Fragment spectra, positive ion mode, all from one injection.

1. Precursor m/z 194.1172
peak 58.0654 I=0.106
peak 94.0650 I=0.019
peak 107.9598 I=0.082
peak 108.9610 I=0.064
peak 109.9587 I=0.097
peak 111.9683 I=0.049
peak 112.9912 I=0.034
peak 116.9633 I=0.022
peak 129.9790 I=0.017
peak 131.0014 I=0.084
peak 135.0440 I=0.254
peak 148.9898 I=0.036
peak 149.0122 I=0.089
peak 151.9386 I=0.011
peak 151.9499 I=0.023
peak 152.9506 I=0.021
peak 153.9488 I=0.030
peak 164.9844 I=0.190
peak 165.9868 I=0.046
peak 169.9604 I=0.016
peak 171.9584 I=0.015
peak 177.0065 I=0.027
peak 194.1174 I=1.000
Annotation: Ion formula probably C11H16NO2+. Observed at 2.0 min.

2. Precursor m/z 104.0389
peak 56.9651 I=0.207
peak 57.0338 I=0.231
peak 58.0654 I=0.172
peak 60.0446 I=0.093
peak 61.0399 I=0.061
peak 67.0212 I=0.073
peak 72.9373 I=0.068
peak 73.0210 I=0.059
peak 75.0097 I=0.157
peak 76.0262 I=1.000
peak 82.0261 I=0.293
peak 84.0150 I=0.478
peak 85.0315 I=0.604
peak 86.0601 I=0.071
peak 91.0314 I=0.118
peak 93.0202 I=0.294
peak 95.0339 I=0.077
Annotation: By mass alone: 58.0654 C3H8N+. No confident formula. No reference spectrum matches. Observed at 1.8 min.

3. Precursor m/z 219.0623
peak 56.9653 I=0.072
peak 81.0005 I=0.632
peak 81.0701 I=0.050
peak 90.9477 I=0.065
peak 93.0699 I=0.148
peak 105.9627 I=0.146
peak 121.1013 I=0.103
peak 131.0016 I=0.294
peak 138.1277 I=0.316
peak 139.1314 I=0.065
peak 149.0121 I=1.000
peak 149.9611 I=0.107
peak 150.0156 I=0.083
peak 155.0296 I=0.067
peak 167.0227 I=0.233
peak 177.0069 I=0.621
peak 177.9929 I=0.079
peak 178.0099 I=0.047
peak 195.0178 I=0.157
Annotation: Ion formula probably C7H16KO5+. Another ion of the same compound would help confirm this. Much of the strong signal is not assigned to this ion. Observed at 2.0 min.

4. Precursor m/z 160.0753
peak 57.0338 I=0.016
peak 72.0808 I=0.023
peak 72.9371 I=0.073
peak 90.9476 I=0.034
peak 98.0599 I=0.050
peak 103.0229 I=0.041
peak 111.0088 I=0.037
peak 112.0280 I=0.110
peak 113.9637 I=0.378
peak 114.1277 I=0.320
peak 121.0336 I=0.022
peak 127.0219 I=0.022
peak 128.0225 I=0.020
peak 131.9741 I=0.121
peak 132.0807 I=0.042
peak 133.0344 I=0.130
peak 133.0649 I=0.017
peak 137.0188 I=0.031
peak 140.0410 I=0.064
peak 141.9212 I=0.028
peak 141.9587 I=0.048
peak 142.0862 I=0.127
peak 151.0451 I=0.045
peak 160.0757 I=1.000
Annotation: Ion formula probably C10H10NO+. This scan alone may not settle the call. Observed at 2.0 min.

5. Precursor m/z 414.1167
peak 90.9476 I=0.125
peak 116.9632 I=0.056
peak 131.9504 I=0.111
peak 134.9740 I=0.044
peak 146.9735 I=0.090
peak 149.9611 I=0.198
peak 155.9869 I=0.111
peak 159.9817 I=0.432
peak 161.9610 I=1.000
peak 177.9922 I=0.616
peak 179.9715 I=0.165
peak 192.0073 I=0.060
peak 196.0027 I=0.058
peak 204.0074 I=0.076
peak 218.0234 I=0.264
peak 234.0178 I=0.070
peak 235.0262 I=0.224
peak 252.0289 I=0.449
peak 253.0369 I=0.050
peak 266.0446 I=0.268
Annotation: Probably not a sample metabolite as such: iron adduct ion, FeC14H30O10+. Observed at 1.9 min.

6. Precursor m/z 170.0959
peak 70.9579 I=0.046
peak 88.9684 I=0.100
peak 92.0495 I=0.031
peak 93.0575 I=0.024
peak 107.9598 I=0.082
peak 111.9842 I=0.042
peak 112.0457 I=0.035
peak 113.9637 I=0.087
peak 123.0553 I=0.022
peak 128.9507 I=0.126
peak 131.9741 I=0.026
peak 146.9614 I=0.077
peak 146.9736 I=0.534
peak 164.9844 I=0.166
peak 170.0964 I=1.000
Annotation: Reads as inorganic or metal-containing ion. Observed at 1.9 min.

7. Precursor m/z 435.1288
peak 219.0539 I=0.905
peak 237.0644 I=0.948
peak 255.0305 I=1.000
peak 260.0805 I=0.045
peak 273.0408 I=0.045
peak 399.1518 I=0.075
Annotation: Ranked ion formulas (unconfirmed): C16H30NaO8P2+ (score 0.17, explains 93%). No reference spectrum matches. Observed at 1.8 min.

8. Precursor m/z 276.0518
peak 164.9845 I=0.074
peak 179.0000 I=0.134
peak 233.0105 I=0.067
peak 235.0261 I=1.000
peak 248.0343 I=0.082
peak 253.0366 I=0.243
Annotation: Reads as metal adduct ion. Observed at 1.8 min.

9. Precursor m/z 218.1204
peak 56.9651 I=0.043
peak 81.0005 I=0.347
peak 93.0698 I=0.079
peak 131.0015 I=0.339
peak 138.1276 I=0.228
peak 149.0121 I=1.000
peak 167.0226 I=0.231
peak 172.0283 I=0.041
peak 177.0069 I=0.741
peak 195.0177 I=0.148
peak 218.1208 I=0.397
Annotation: Ion formula probably C10H20NO2S+. Much of the strong signal is not assigned to this ion. Observed at 2.0 min.

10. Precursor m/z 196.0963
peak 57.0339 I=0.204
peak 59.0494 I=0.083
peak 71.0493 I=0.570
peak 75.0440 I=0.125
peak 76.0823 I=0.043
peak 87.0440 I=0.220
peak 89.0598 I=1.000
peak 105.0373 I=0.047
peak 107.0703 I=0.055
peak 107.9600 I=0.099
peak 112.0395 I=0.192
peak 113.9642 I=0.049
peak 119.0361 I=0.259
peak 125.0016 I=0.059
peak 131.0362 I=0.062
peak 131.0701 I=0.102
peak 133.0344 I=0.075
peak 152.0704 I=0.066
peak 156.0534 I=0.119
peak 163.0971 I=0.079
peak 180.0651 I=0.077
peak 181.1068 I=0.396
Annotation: Ion formula probably C10H14NO3+. Observed at 1.8 min.
Peak formulas, by exact mass: 57.0339 C3H5O+ | 59.0494 C3H7O+ | 71.0493 C4H7O+ | 75.0440 C3H7O2+ | 87.0440 C4H7O2+ | 89.0598 C4H9O2+ | 107.0703 C4H11O3+ (loss of C6H3N) | 112.0395 C5H6NO2+ (loss of C5H8O) | 119.0361 C7H5NO+• | 131.0701 C6H11O3+ (loss of C4H3N) | 152.0704 C8H10NO2+ (loss of C2H4O) | 180.0651 C9H10NO3+ (loss of CH4)

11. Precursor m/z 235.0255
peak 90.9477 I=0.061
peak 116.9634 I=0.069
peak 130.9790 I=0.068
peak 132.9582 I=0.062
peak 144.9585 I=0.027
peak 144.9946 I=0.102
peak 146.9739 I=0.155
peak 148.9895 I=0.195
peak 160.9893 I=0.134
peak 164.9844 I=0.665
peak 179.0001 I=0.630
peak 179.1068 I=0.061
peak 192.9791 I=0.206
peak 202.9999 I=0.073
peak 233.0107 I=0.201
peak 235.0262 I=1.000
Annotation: Probably not a sample metabolite as such: iron adduct ion, FeC7H15O5+. Observed at 1.9 min.

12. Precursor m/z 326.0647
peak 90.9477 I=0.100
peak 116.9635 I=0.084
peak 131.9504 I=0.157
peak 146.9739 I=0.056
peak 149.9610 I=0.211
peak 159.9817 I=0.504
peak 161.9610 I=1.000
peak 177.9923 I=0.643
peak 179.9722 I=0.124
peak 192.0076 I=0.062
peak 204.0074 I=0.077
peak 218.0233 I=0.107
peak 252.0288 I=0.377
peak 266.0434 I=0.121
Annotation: Probably not a sample metabolite as such: iron adduct ion, FeC10H22O8+. Observed at 1.8 min.

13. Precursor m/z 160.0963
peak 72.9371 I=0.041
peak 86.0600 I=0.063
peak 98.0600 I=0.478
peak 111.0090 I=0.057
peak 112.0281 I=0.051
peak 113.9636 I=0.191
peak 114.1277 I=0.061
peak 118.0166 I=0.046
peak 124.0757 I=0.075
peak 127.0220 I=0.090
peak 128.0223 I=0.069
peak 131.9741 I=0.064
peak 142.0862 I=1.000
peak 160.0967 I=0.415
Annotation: Ion formula probably C7H14NO3+. Another ion of the same compound would help confirm this. Observed at 1.9 min.
Peak formulas, by exact mass: 86.0600 C4H8NO+ (loss of C3H6O2) | 98.0600 C5H8NO+ (loss of C2H6O2) | 124.0757 C7H10NO+ (loss of 2 H2O) | 142.0862 C7H12NO2+ (loss of H2O) | 160.0967 C7H14NO3+ precursor

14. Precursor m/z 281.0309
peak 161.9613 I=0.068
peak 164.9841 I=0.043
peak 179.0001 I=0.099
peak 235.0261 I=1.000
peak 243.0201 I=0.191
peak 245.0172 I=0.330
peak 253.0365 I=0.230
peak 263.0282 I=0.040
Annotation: Precursor loses CO to 253.0365, CH2O2 to 235.0261. No confident formula. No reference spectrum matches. Observed at 1.8 min.

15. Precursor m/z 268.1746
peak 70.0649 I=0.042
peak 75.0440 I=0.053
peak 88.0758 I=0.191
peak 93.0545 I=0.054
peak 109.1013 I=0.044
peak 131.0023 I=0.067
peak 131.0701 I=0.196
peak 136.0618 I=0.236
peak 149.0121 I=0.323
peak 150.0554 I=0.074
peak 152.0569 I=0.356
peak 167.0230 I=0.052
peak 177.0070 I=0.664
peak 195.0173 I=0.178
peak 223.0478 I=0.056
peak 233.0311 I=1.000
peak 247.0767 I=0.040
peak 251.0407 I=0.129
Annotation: Ion formula probably C11H26NO6+. This spectrum alone may not be enough to confirm it. Much of the strong signal is not assigned to this ion. Observed at 1.9 min.

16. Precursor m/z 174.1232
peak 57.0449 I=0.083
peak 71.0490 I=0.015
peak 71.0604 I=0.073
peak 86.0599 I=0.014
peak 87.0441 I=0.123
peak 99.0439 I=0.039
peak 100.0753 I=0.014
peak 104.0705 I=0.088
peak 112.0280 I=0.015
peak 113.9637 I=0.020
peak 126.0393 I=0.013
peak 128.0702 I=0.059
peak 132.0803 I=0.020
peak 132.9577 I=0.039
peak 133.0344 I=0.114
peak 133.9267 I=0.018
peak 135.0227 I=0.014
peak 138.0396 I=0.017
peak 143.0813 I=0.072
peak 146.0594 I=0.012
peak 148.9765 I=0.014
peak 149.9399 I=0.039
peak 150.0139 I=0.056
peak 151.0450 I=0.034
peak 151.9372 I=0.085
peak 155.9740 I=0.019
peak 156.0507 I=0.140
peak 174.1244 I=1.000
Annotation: Ion C7H16N3O2+, likely [M+H]+ of C7H15N3O2; structure open. Observed at 1.8 min.

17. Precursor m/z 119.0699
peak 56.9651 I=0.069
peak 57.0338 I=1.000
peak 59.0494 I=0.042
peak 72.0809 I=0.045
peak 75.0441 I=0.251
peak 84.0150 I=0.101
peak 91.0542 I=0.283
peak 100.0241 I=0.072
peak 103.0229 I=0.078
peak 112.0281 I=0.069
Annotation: Ion C5H11O3+, likely [M+H]+ of C5H10O3; structure open. Observed at 1.8 min.
Peak formulas, by exact mass: 57.0338 C3H5O+ (loss of C2H6O2) | 59.0494 C3H7O+ (loss of C2H4O2) | 75.0441 C3H7O2+ (loss of C2H4O)

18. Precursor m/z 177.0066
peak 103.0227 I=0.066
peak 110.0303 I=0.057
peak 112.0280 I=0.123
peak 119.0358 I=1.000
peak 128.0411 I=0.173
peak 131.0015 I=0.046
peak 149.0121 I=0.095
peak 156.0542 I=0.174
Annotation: Reads as metal adduct ion. This scan alone may not settle the call. Observed at 1.8 min.

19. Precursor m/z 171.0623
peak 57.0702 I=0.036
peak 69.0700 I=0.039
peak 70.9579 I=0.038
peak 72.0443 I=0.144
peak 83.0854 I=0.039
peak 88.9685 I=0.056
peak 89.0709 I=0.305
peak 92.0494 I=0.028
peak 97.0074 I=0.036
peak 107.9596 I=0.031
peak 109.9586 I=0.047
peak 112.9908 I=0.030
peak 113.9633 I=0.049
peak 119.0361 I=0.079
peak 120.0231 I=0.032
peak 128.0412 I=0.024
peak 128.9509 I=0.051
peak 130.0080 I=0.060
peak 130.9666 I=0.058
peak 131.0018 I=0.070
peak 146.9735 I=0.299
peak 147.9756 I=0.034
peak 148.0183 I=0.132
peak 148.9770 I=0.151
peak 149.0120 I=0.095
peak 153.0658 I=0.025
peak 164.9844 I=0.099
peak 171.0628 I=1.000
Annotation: Ion formula C6H12NaO4+; adduct and structure open. Another ion of the same compound would help confirm this. Observed at 1.8 min.

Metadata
Sample origin: Loxodonta africana
Mass spectrometer: Q Exactive
Method: LC-MS/MS, Q Exactive, DDA
Extract: 50% methanol
Material: feces
Data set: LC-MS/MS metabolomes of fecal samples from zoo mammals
Tags: Feces
Accession: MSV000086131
